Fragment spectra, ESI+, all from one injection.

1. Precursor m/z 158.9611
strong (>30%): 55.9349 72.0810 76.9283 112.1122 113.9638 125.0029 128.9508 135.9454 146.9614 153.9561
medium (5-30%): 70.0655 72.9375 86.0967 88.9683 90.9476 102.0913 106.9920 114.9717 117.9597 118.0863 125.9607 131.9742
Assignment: Reads as inorganic or metal-containing ion. Estimated probability 0.80. Eluted at 214 s.

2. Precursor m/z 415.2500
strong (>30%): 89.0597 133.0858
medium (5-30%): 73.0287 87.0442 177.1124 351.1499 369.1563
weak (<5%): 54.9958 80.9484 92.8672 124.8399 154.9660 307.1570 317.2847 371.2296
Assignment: Ranked ion formulas (unconfirmed): C22H39O5S+ (score 0.77, explains 68%). Top candidate: [M+H]+ of C22H38O5S. If C22H39O5S+: fragment formulas: 87.0442 C4H7O2+, 73.0287 C3H5O2+. Eluted at 214 s.

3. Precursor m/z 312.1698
strong (>30%): 73.0286 [C3H5O2+] 89.0596 267.1121 [C16H15N2O2+ (loss of C2H7N)]
medium (5-30%): 133.0860 239.1493 248.9007 266.0807 284.0921
weak (<5%): 80.9481 109.1216 117.0543 150.0993 153.0813 156.0119 156.0764 177.1114 192.9107 266.9119 268.1154
Assignment: Tentative composition C18H22N3O2+. Estimated probability 0.51. Eluted at 215 s.

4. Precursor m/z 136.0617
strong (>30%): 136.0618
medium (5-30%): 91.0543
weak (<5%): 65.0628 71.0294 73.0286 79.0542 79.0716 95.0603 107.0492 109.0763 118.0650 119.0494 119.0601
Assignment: Tentative composition C5H6N5+. Eluted at 214 s.

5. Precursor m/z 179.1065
strong (>30%): 56.9652 57.0340 [C3H5O+ (loss of C8H10O)] 73.0286 [C3H5O2+ (loss of C8H10)] 179.1062 [C11H15O2+ (precursor)]
medium (5-30%): 89.0598 97.9912 116.0017 119.0487 [C8H7O+ (loss of C3H8O)] 151.0755 [C9H11O2+ (loss of C2H4)]
weak (<5%): 58.0655 88.0214 113.9634 155.9740
Assignment: Ion C11H15O2+, likely [M+H]+ of C11H14O2; structure open. Estimated probability 0.85. Eluted at 216 s.
Structure candidates for C11H14O2 [M+H]+, most likely first: 1-(4-ethoxyphenyl)propan-1-one, CCOc1ccc(C(=O)CC)cc1 (0.10); none of these (0.90)

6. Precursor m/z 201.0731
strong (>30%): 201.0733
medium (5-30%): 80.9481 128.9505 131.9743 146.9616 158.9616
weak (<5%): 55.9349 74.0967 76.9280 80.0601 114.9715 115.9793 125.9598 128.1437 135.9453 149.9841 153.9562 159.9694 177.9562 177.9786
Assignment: Reads as inorganic or metal-containing ion. Estimated probability 0.80. Eluted at 215 s.

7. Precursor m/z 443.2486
strong (>30%): 73.0287 [C3H5O2+] 89.0597 [C4H9O2+] 133.0861 [C6H13O3+]
medium (5-30%): 80.9482 103.0077 134.0892 177.1115 [C8H17O4+] 193.2228 440.7485
weak (<5%): 279.7662
Assignment: Ion C19H39O11+, likely [M+H]+ of C19H38O11; structure open. Estimated probability 0.76. Eluted at 214 s.
Structure candidates for C19H38O11 [M+H]+, most likely first: O=COCCOCCOCCOCCOCCOCCOCCOCCOCCO (in silico) (0.17); O=C(O)CCOCCOCCOCCOCCOCCOCCOCCOCCO (0.05); none of these (0.78)

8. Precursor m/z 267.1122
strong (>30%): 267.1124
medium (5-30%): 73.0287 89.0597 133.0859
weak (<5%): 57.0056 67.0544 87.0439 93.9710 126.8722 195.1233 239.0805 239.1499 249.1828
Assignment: By mass alone: 133.0859 C6H13O3+, 89.0597 C4H9O2+, 87.0439 C4H7O2+, 73.0287 C3H5O2+. Often a marker: 133.0859 (polyethylene glycol unit), 89.0597 (polyethylene glycol unit); isomers are possible. Eluted at 216 s.

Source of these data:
Mass spectrometer: Q Exactive
Preparation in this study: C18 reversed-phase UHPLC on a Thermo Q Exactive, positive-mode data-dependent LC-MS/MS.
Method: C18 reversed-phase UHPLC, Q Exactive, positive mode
Run type: standard
Material: standard mix
Title: EMP 500 Metabolomics
Repository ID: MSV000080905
